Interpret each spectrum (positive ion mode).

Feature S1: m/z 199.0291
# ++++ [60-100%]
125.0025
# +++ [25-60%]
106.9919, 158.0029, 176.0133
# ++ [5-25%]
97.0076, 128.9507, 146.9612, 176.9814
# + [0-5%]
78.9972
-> Reads as inorganic or metal-containing ion. This scan alone may not settle the call. (p = 0.78). Retention 4.1 min.

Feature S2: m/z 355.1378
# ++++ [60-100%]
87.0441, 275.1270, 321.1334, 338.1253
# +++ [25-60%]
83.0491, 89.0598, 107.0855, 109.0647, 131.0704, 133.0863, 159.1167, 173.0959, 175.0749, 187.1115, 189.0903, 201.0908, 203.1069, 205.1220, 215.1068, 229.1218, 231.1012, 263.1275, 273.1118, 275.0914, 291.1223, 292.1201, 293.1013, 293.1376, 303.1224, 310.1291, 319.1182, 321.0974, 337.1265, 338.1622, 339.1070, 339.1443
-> Reads as metal adduct ion. (p = 0.67). Retention 4.1 min.

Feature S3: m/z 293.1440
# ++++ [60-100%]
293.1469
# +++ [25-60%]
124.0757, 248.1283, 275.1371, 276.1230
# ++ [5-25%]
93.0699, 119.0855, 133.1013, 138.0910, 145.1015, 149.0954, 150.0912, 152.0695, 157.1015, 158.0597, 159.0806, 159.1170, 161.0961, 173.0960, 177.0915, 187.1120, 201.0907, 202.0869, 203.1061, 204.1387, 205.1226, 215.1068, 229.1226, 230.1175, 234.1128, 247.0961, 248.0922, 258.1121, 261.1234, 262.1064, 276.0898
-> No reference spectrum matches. Formula: undetermined. By mass alone: 150.0912 C9H12NO+, 124.0757 C7H10NO+, 93.0699 C7H9+. Retention 4.1 min.

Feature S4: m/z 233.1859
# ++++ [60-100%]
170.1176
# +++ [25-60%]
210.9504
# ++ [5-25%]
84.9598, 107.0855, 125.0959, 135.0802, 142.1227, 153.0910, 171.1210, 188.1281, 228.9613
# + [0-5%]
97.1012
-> Likely formula C11H21NO3 ([M+NH4]+, ion C11H25N2O3+). (p = 0.86). Retention 4.1 min.
Candidates for C11H21NO3 [M+NH4]+, with the chance of each: ethyl 9-amino-9-oxononanoate, CCOC(=O)CCCCCCCC(N)=O (0.41); CN(C)C(=O)CCCCCCCC(=O)O (in silico) (0.03); none of these (0.56)
Peak assignments: 97.1012 C7H13+; 107.0855 C8H11+; 125.0959 C8H13O+; 142.1227 C8H16NO+ loss of C3H9NO2; 170.1176 C9H16NO2+ loss of C2H9NO; 188.1281 C9H18NO3+ loss of C2H7N

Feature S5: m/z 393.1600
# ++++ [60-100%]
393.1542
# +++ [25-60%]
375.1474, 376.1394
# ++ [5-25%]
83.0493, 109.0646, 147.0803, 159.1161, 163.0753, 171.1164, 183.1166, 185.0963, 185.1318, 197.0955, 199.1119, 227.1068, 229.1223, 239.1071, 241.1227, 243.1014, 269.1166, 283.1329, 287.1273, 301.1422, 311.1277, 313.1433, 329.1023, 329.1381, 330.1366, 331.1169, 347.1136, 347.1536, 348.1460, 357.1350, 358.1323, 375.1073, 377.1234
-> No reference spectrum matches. Formula: undetermined. By mass alone: 171.1164 C13H15+, 109.0646 C7H9O+, 83.0493 C5H7O+. Retention 4.1 min.

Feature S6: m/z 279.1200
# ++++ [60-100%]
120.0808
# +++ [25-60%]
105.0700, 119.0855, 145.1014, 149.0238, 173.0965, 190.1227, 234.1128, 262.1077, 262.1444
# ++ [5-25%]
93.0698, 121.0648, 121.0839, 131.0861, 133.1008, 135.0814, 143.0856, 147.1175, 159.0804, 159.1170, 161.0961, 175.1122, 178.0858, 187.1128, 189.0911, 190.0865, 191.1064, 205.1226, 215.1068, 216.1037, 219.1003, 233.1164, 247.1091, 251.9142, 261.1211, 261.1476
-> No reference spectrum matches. Formula: undetermined. Neutral losses: C2H4O2 to 219.1003. By mass alone: 147.1175 C11H15+, 143.0856 C11H11+, 133.1008 C10H13+, 121.0648 C8H9O+, 120.0808 C8H10N+, 119.0855 C9H11+, 105.0700 C8H9+, 93.0698 C7H9+. Commonly read as 120.0808 (phenylalanine immonium), though other structures fit. Retention 4.2 min.

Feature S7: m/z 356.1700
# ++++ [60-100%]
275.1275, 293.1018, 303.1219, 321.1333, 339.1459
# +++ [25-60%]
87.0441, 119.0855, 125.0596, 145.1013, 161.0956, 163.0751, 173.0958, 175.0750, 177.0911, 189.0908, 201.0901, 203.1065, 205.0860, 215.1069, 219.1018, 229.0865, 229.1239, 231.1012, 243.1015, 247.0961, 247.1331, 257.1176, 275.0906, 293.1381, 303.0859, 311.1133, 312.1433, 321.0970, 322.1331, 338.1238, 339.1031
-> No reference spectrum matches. Ranked ion formulas (unconfirmed): C17H26NO7+ 0.76. The first would be C17H22O7 as [M+NH4]+. If C17H26NO7+: main product ions: 321.1333 C17H21O6+, 312.1433 C15H22NO6+, 311.1133 C15H19O7+, 303.1219 C17H19O5+, 293.1381 C16H21O5+, 293.1018 C15H17O6+, 275.1275 C16H19O4+, 275.0906 C15H15O5+, 257.1176 C16H17O3+, 247.1331 C15H19O3+, 247.0961 C14H15O4+, 243.1015 C15H15O3+, 231.1012 C14H15O3+, 229.0865 C14H13O3+, 219.1018 C13H15O3+, 215.1069 C14H15O2+, 205.0860 C12H13O3+, 203.1065 C13H15O2+, 189.0908 C12H13O2+, 177.0911 C11H13O2+, 175.0750 C11H11O2+, 173.0958 C12H13O+, 163.0751 C10H11O2+, 161.0956 C11H13O+, 145.1013 C11H13+, 125.0596 C7H9O2+, 119.0855 C9H11+, 87.0441 C4H7O2+. Neutral losses: H2O + NH3 to 321.1333, C2H7N to 311.1133. Retention 4.0 min.

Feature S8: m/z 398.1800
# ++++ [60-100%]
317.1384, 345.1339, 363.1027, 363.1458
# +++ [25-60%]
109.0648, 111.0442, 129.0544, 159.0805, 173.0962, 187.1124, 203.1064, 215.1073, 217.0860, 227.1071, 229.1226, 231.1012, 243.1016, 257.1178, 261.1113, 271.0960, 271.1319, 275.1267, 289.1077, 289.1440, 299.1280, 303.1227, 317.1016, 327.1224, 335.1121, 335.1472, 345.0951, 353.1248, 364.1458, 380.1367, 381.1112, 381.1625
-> Likely formula C19H24O8 ([M+NH4]+, ion C19H28NO8+). (p = 0.91). Retention 4.2 min.
Peak assignments: 109.0648 C7H9O+; 111.0442 C6H7O2+; 129.0544 C6H9O3+; 159.0805 C11H11O+; 173.0962 C12H13O+; 187.1124 C13H15O+; 203.1064 C13H15O2+; 215.1073 C14H15O2+; 217.0860 C13H13O3+; 229.1226 C15H17O2+; 231.1012 C14H15O3+; 257.1178 C16H17O3+; 261.1113 C15H17O4+; 271.0960 C16H15O4+; 271.1319 C17H19O3+; 275.1267 C16H19O4+; 289.1077 C16H17O5+; 289.1440 C17H21O4+; 299.1280 C18H19O4+ loss of CH9NO4; 303.1227 C17H19O5+ loss of C2H9NO3; 317.1016 C17H17O6+ loss of C2H11NO2; 317.1384 C18H21O5+ loss of CH7NO3; 327.1224 C19H19O5+ loss of H9NO3; 335.1121 C17H19O7+ loss of C2H9NO; 345.1339 C19H21O6+ loss of 2 H2O + NH3; 353.1248 C17H21O8+ loss of C2H7N

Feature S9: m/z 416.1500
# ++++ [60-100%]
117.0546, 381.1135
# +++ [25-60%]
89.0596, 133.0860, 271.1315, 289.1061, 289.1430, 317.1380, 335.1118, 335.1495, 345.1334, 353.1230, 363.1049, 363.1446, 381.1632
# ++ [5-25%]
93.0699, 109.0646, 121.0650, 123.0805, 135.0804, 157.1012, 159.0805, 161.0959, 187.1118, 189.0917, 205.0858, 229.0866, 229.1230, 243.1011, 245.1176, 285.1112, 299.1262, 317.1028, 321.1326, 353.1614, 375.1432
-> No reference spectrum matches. Formula: undetermined. Neutral losses: H2O + NH3 to 381.1135. By mass alone: 157.1012 C12H13+, 135.0804 C9H11O+, 133.0860 C6H13O3+, 123.0805 C8H11O+, 121.0650 C8H9O+, 117.0546 C5H9O3+, 93.0699 C7H9+, 89.0596 C4H9O2+. Commonly read as 133.0860 (polyethylene glycol unit), 89.0596 (polyethylene glycol unit), though other structures fit. Retention 4.2 min.

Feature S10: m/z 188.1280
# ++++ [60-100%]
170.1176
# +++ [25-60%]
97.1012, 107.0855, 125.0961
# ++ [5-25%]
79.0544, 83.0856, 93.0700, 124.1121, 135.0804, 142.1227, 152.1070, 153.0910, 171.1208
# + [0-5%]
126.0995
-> [M+H]+ of C9H17NO3; best candidate, uncertain: 9-amino-9-oxononanoic acid, NC(=O)CCCCCCCC(=O)O. Class: Fatty Acyls. (p = 0.53). Retention 4.1 min.
Candidates for C9H17NO3 [M+H]+, with the chance of each: 9-amino-9-oxononanoic acid, NC(=O)CCCCCCCC(=O)O (0.53); 8-amino-7-oxononanoic acid, CC(N)C(=O)CCCCCC(=O)O (0.07); 8-amino-2-methyl-8-oxooctanoic acid, CC(CCCCCC(N)=O)C(=O)O (0.05); none of these (0.35)
Peak assignments: 79.0544 C6H7+; 83.0856 C6H11+; 93.0700 C7H9+ loss of C2H9NO3; 97.1012 C7H13+ loss of C2H5NO3; 107.0855 C8H11+ loss of CH7NO3; 124.1121 C8H14N+ loss of CH2O2 + H2O; 125.0961 C8H13O+ loss of CH5NO2; 135.0804 C9H11O+ loss of 2 H2O + NH3; 142.1227 C8H16NO+ loss of CH2O2; 152.1070 C9H14NO+ loss of 2 H2O; 153.0910 C9H13O2+ loss of H2O + NH3; 170.1176 C9H16NO2+ loss of H2O

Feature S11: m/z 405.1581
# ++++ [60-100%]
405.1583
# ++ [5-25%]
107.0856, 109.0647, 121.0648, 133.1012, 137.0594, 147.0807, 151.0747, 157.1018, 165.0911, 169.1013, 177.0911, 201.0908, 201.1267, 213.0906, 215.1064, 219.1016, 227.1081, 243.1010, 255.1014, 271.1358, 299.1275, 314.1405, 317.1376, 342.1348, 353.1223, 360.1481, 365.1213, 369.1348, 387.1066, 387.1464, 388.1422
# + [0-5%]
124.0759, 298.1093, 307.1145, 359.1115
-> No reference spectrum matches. Formula: undetermined. By mass alone: 169.1013 C13H13+, 157.1018 C12H13+, 133.1012 C10H13+, 124.0759 C7H10NO+, 121.0648 C8H9O+, 109.0647 C7H9O+, 107.0856 C8H11+. Retention 4.0 min.

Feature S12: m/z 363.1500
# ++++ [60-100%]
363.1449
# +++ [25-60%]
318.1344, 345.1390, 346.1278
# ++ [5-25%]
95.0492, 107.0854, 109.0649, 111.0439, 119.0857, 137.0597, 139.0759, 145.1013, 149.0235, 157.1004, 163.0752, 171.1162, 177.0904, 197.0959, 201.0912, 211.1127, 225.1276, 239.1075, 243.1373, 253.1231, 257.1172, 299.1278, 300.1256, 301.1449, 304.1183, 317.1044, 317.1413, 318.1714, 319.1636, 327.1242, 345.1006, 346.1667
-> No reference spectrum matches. Formula: undetermined. Neutral losses: H2O to 345.1390. By mass alone: 171.1162 C13H15+, 145.1013 C11H13+, 139.0759 C8H11O2+, 119.0857 C9H11+, 109.0649 C7H9O+, 107.0854 C8H11+, 95.0492 C6H7O+. Retention 4.1 min.

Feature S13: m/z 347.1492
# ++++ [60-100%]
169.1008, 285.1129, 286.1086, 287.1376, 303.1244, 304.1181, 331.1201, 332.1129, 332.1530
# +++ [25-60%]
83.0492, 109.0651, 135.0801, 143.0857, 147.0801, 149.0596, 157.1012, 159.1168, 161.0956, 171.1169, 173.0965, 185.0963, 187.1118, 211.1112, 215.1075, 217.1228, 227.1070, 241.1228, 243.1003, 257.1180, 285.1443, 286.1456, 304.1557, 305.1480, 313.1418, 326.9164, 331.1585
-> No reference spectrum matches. Formula: undetermined. Neutral losses: C5H8O4 to 215.1075, C6H10O5 to 185.0963, C6H8O6 to 171.1169. By mass alone: 171.1169 C13H15+, 169.1008 C13H13+, 159.1168 C12H15+, 157.1012 C12H13+, 143.0857 C11H11+, 109.0651 C7H9O+, 83.0492 C5H7O+. Retention 4.1 min.

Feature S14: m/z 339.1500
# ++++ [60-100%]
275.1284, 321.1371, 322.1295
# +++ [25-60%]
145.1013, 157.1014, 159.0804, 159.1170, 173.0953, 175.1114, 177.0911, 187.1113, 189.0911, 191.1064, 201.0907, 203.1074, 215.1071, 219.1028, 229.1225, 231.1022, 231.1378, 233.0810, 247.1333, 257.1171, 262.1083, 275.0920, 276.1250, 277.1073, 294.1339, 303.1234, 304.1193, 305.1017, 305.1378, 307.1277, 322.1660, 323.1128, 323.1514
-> Likely calcium adduct ion: CaC13H31O5S+. (p = 0.55). Retention 4.1 min.

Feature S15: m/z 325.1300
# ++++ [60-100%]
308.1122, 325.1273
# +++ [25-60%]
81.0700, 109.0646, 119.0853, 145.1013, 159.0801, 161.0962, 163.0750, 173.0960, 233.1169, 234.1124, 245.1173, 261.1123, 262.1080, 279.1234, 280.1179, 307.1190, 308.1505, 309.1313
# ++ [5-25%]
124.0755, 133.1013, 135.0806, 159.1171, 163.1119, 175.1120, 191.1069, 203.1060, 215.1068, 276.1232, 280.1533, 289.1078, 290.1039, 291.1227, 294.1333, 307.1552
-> Likely calcium adduct ion: CaC13H23N3O4+. (p = 0.70). Retention 4.1 min.

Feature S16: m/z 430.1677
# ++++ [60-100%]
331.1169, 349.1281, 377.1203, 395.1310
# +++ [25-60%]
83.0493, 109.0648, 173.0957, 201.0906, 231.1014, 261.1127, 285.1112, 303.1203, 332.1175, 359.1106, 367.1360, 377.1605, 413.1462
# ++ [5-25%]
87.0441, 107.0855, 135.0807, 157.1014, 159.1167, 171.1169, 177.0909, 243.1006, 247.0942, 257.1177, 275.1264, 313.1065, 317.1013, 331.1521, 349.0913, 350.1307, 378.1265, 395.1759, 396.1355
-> Likely formula C19H24O10 ([M+NH4]+, ion C19H28NO10+). (p = 0.93). Retention 4.1 min.
Peak assignments: 83.0493 C5H7O+; 87.0441 C4H7O2+; 107.0855 C8H11+; 109.0648 C7H9O+; 135.0807 C9H11O+; 157.1014 C12H13+; 159.1167 C12H15+; 171.1169 C13H15+; 173.0957 C12H13O+; 177.0909 C11H13O2+; 201.0906 C13H13O2+; 231.1014 C14H15O3+; 257.1177 C16H17O3+; 261.1127 C15H17O4+; 285.1112 C17H17O4+; 313.1065 C18H17O5+; 317.1013 C17H17O6+; 331.1169 C18H19O6+ loss of CH9NO4; 349.0913 C17H17O8+ loss of C2H11NO2; 349.1281 C18H21O7+ loss of CH7NO3; 413.1462 C19H25O10+ loss of NH3

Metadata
Source given for the study: environmental samples
Acquired on: Q Exactive
Preparation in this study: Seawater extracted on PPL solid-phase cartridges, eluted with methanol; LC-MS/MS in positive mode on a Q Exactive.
Extract: PPL solid-phase extraction
Method: positive mode
Material: seawater dissolved organic matter
Project: Marine DOM Hawaii K-Bay Survey
Tags: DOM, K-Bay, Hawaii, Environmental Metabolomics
